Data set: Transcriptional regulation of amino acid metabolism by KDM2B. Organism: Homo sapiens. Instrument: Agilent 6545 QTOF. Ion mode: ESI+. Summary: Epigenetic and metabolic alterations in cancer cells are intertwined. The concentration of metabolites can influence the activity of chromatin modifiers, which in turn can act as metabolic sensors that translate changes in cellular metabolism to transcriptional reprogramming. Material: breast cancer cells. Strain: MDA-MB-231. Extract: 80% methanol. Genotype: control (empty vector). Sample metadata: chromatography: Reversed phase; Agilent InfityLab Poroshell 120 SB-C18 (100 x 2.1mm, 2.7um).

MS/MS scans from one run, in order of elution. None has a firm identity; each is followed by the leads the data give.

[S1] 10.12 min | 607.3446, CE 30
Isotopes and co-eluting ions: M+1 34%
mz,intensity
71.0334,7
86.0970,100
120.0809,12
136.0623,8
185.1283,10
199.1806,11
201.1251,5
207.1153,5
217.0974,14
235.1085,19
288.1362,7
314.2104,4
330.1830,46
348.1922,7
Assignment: Small ions: 136.0623 C5H6N5+, 120.0809 C8H10N+, 86.0970 C5H12N+.

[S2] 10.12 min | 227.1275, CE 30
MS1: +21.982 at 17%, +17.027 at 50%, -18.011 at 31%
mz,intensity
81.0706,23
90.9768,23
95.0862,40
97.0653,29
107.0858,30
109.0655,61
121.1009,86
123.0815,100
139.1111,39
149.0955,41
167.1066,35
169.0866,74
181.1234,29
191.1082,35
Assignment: Likely formula C12H18O4 ([M+H]+, ion C12H19O4+). Confidence 0.82.
Fragment ions: m/z 191.1082 C12H15O2+ (loss of 2 H2O) | m/z 181.1234 C11H17O2+ (loss of CH2O2) | m/z 169.0866 C9H13O3+ (loss of C3H6O) | m/z 167.1066 C10H15O2+ (loss of C2H4O2) | m/z 123.0815 C8H11O+ | m/z 121.1009 C9H13+ | m/z 109.0655 C7H9O+ | m/z 107.0858 C8H11+ | m/z 97.0653 C6H9O+ | m/z 95.0862 C7H11+ | m/z 81.0706 C6H9+

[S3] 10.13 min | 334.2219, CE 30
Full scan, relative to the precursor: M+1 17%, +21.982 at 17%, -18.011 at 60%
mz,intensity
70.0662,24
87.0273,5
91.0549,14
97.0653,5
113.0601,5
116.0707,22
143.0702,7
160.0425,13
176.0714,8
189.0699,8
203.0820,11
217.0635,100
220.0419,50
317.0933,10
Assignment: Composition C16H32NO6+; not identified further. This scan alone may not settle the call. Some main peaks are unassigned, so the spectrum may be mixed.

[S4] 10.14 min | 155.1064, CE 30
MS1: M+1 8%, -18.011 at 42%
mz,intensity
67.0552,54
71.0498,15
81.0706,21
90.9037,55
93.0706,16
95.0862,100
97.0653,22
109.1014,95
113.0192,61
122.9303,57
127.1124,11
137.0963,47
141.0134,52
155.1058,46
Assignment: Likely formula C9H14O2 ([M+H]+, ion C9H15O2+). Confidence 0.86.
Fragment ions: m/z 155.1058 precursor | m/z 137.0963 C9H13O+ (loss of H2O) | m/z 127.1124 C8H15O+ (loss of CO) | m/z 109.1014 C8H13+ (loss of CH2O2) | m/z 97.0653 C6H9O+ (loss of C3H6O) | m/z 95.0862 C7H11+ (loss of C2H4O2) | m/z 93.0706 C7H9+ (loss of C2H6O2) | m/z 81.0706 C6H9+ (loss of C3H6O2) | m/z 71.0498 C4H7O+ (loss of C5H8O) | m/z 67.0552 C5H7+ (loss of C4H8O2)

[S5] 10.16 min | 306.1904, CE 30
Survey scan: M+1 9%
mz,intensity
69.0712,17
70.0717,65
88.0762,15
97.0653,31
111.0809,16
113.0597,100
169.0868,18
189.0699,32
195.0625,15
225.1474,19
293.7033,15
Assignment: Best ion formula, uncertain: C14H28NO6+.

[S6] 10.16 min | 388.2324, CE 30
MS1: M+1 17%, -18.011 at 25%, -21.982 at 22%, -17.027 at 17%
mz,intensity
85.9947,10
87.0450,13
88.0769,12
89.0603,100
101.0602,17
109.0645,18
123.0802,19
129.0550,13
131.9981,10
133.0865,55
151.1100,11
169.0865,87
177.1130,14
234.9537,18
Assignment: Likely formula C19H30O7 ([M+NH4]+, ion C19H34NO7+). Confidence 0.73.
Fragment ions: m/z 177.1130 C8H17O4+ | m/z 169.0865 C9H13O3+ | m/z 133.0865 C6H13O3+ | m/z 129.0550 C6H9O3+ | m/z 123.0802 C8H11O+ | m/z 109.0645 C7H9O+ | m/z 101.0602 C5H9O2+ | m/z 89.0603 C4H9O2+ | m/z 87.0450 C4H7O2+

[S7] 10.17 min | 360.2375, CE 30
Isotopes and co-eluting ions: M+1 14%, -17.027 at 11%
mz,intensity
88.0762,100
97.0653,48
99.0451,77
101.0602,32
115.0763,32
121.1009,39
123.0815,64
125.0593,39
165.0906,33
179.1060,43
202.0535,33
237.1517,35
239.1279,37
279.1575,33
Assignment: Best ion formula, uncertain: C18H34NO6+. This scan alone may not settle the call. Confidence 0.72.
Fragment ions: m/z 165.0906 C10H13O2+ | m/z 125.0593 C7H9O2+ | m/z 123.0815 C8H11O+ | m/z 121.1009 C9H13+ | m/z 115.0763 C6H11O2+ | m/z 101.0602 C5H9O2+ | m/z 99.0451 C5H7O2+ | m/z 97.0653 C6H9O+ | m/z 88.0762 C4H10NO+

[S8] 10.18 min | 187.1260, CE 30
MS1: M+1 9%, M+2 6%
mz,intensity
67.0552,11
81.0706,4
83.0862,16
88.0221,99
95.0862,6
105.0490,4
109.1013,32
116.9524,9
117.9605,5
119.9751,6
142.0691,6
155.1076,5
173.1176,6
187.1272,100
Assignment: [M+H]+ of C9H18N2S; best candidate, uncertain: 3-cyclohexyl-1,1-dimethylthiourea, CN(C)C(=S)NC1CCCCC1. Confidence 0.59.
Fragment ions: m/z 187.1272 precursor | m/z 142.0691 C7H12NS+ (loss of C2H7N) | m/z 109.1013 C8H13+ (loss of CH6N2S) | m/z 105.0490 C3H9N2S+ (loss of C6H10) | m/z 95.0862 C7H11+ (loss of C2H8N2S) | m/z 88.0221 C3H6NS+ (loss of C6H13N) | m/z 83.0862 C6H11+ | m/z 67.0552 C5H7+
Chance of each structure for C9H18N2S [M+H]+: 0.59 3-cyclohexyl-1,1-dimethylthiourea, CN(C)C(=S)NC1CCCCC1 | 0.41 other

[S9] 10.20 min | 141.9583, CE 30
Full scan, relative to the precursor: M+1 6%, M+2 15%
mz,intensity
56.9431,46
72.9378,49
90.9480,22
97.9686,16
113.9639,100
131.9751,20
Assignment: Likely inorganic or metal-containing ion. Confidence 0.80.

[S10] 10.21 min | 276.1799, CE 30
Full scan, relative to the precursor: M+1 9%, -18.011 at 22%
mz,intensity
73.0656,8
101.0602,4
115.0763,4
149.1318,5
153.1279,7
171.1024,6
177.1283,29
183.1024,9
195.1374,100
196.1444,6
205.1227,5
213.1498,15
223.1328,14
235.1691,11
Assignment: Likely formula C13H22O5 ([M+NH4]+, ion C13H26NO5+).

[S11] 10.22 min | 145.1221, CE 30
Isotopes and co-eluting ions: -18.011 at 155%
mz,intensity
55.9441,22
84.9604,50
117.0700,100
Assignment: Likely formula C8H16O2 ([M+H]+, ion C8H17O2+). Some main peaks are unassigned, so the spectrum may be mixed.

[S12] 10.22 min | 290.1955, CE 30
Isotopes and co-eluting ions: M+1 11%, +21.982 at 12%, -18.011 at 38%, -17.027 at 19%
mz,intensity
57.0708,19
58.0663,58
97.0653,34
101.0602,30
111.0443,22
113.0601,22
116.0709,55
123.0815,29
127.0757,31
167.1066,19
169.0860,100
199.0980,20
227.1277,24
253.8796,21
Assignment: Best ion formula, uncertain: C14H28NO5+. This scan alone may not settle the call. Confidence 0.77.
Fragment ions: m/z 227.1277 C12H19O4+ (loss of C2H9NO) | m/z 127.0757 C7H11O2+ | m/z 123.0815 C8H11O+ | m/z 116.0709 C5H10NO2+ | m/z 113.0601 C6H9O2+ | m/z 111.0443 C6H7O2+ | m/z 101.0602 C5H9O2+ | m/z 97.0653 C6H9O+ | m/z 58.0663 C3H8N+ | m/z 57.0708 C4H9+

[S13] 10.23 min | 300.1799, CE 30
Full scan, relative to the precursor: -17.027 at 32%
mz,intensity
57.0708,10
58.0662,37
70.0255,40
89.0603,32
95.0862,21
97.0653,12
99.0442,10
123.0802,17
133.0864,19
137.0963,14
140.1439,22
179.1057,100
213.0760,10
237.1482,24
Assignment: Best ion formula, uncertain: C15H26NO5+. Confidence 0.81.
Fragment ions: m/z 213.0760 C10H13O5+ (loss of C5H13N) | m/z 137.0963 C9H13O+ | m/z 133.0864 C6H13O3+ | m/z 123.0802 C8H11O+ | m/z 99.0442 C5H7O2+ | m/z 97.0653 C6H9O+ | m/z 95.0862 C7H11+ | m/z 89.0603 C4H9O2+ | m/z 57.0708 C4H9+

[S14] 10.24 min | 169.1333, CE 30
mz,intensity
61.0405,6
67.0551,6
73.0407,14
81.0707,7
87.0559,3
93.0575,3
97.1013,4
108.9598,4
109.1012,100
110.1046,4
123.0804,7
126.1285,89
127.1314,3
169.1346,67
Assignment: Likely formula C9H16N2O ([M+H]+, ion C9H17N2O+). Confidence 0.84.
Fragment ions: m/z 169.1346 precursor | m/z 126.1285 C8H16N+ (loss of HNCO) | m/z 123.0804 C8H11O+ (loss of CH6N2) | m/z 109.1012 C8H13+ (loss of CH4N2O) | m/z 97.1013 C7H13+ (loss of C2H4N2O) | m/z 81.0707 C6H9+ (loss of C3H8N2O) | m/z 73.0407 C2H5N2O+ (loss of C7H12) | m/z 67.0551 C5H7+

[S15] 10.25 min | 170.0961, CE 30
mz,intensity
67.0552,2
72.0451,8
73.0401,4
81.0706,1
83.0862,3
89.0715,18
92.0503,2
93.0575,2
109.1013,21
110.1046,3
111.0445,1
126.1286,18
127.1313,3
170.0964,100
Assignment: Best ion formula, uncertain: C12H12N+.

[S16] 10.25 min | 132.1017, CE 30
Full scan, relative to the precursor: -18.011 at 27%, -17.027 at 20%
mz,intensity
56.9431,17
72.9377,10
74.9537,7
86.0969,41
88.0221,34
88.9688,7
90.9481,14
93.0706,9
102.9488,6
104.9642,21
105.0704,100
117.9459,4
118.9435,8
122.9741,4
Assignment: Composition C6H14NO2+; not identified further. Some main peaks are unassigned, so the spectrum may be mixed.

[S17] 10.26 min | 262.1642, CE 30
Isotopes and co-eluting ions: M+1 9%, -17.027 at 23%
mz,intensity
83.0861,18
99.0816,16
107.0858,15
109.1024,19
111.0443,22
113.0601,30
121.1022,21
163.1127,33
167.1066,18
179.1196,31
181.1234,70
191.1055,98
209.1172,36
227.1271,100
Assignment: Likely formula C12H20O5 ([M+NH4]+, ion C12H24NO5+). Confidence 0.94.
Fragment ions: m/z 209.1172 C12H17O3+ (loss of 2 H2O + NH3) | m/z 181.1234 C11H17O2+ (loss of CH7NO3) | m/z 167.1066 C10H15O2+ (loss of C2H9NO3) | m/z 163.1127 C11H15O+ (loss of CH9NO4) | m/z 121.1022 C9H13+ | m/z 113.0601 C6H9O2+ | m/z 111.0443 C6H7O2+ | m/z 109.1024 C8H13+ | m/z 107.0858 C8H11+ | m/z 99.0816 C6H11O+ | m/z 83.0861 C6H11+

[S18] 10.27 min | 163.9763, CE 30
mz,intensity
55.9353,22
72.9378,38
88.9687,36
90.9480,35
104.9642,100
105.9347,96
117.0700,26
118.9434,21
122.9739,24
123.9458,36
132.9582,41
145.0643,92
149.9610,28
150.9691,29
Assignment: Likely inorganic or metal-containing ion. Confidence 0.80.

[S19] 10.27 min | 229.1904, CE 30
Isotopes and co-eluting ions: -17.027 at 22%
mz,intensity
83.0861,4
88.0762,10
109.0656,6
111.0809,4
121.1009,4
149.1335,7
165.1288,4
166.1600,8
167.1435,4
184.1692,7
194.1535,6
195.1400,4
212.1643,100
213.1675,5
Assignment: Likely formula C12H21NO2 ([M+NH4]+, ion C12H25N2O2+). Confidence 0.84.
Fragment ions: m/z 212.1643 C12H22NO2+ (loss of NH3) | m/z 184.1692 C11H22NO+ (loss of CH3NO) | m/z 167.1435 C11H19O+ (loss of CH6N2O) | m/z 166.1600 C11H20N+ (loss of CH5NO2) | m/z 165.1288 C11H17O+ (loss of CH8N2O) | m/z 149.1335 C11H17+ (loss of CH8N2O2) | m/z 121.1009 C9H13+ | m/z 111.0809 C7H11O+ | m/z 109.0656 C7H9O+ | m/z 88.0762 C4H10NO+ | m/z 83.0861 C6H11+

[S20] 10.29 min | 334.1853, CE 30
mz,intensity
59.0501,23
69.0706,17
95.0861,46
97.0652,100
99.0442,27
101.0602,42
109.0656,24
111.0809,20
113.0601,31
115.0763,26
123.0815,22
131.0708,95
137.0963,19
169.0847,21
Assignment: Likely formula C15H24O7 ([M+NH4]+, ion C15H28NO7+). Confidence 0.86.
Fragment ions: m/z 137.0963 C9H13O+ | m/z 131.0708 C6H11O3+ | m/z 123.0815 C8H11O+ | m/z 115.0763 C6H11O2+ | m/z 113.0601 C6H9O2+ | m/z 111.0809 C7H11O+ | m/z 109.0656 C7H9O+ | m/z 101.0602 C5H9O2+ | m/z 99.0442 C5H7O2+ | m/z 97.0652 C6H9O+ | m/z 95.0861 C7H11+ | m/z 69.0706 C5H9+ | m/z 59.0501 C3H7O+
Chance of each structure for C15H24O7 [M+NH4]+: 0.11 CC1(C)OCC(C2OC(C)(C)OC2C2OC(C)(C)OC2=O)O1 | 0.89 other

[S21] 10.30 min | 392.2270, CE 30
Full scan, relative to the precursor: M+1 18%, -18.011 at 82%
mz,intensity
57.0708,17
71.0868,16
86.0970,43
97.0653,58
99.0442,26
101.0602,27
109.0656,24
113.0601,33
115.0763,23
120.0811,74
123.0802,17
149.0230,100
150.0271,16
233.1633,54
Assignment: Composition C18H34NO8+; not identified further. This scan alone may not settle the call. Confidence 0.97.
Fragment ions: m/z 149.0230 C8H5O3+ | m/z 123.0802 C8H11O+ | m/z 115.0763 C6H11O2+ | m/z 113.0601 C6H9O2+ | m/z 109.0656 C7H9O+ | m/z 101.0602 C5H9O2+ | m/z 99.0442 C5H7O2+ | m/z 97.0653 C6H9O+ | m/z 71.0868 C5H11+ | m/z 57.0708 C4H9+

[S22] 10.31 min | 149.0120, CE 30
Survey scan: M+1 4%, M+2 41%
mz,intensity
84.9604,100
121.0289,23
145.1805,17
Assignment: Reads as calcium adduct ion (CaC3H9O4+). This scan alone may not settle the call. Confidence 0.71.

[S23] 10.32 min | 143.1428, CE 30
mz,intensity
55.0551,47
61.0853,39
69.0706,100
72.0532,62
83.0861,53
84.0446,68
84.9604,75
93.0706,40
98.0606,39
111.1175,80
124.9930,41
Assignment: Tentatively the lipid FOH 9:1 (C9H18O, [M+H]+).

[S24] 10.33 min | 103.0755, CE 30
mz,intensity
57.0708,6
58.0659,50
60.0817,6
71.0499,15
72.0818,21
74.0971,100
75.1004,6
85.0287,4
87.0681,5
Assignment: Best ion formula, uncertain: C5H11O2+.

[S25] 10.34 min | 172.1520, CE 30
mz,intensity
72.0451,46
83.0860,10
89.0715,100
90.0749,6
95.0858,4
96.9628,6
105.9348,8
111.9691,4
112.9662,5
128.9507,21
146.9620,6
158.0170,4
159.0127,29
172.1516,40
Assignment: [M+H]+ of C9H18N2O; best candidate, uncertain: 3-Cyclohexyl-1,1-dimethylurea, CN(C)C(=O)NC1CCCCC1. The selected precursor is its M+1 isotope peak. Confidence 0.62.

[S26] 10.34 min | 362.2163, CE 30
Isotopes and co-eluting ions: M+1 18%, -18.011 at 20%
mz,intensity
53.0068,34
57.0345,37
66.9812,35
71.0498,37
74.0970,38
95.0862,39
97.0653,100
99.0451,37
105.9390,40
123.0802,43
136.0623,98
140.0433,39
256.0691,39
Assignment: Best ion formula, uncertain: C17H32NO7+. This scan alone may not settle the call. Confidence 0.84.
Fragment ions: m/z 123.0802 C8H11O+ | m/z 99.0451 C5H7O2+ | m/z 97.0653 C6H9O+ | m/z 95.0862 C7H11+ | m/z 74.0970 C4H12N+ | m/z 71.0498 C4H7O+ | m/z 57.0345 C3H5O+
Chance of each structure for C17H28O7 [M+NH4]+: 0.14 Monic acid A, CC(=CC(=O)O)CC1OCC(CC2OC2C(C)C(C)O)C(O)C1O | 0.03 [6-oxo-6-(2-prop-2-enoyloxyethoxy)hexyl] 6-hydroxyhexanoate, C=CC(=O)OCCOC(=O)CCCCCOC(=O)CCCCCO | 0.83 other

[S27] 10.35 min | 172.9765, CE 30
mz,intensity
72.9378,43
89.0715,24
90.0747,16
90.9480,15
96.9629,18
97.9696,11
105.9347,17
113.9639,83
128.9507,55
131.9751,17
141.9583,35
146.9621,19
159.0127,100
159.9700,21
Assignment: Likely inorganic or metal-containing ion. Confidence 0.80.

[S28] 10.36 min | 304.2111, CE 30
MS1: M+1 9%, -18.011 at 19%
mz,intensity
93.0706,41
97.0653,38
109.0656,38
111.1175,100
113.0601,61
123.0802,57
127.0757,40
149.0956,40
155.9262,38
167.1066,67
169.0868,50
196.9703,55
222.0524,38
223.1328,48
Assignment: Best ion formula, uncertain: C15H30NO5+. Confidence 0.61.
Fragment ions: m/z 223.1328 C13H19O3+ (loss of C2H11NO2) | m/z 167.1066 C10H15O2+ | m/z 127.0757 C7H11O2+ | m/z 123.0802 C8H11O+ | m/z 113.0601 C6H9O2+ | m/z 111.1175 C8H15+ | m/z 109.0656 C7H9O+ | m/z 97.0653 C6H9O+ | m/z 93.0706 C7H9+

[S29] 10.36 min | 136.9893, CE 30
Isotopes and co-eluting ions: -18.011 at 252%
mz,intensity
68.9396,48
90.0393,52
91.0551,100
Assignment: Reads as iron adduct ion (FeC2H9O3+). This scan alone may not settle the call. Confidence 0.93.
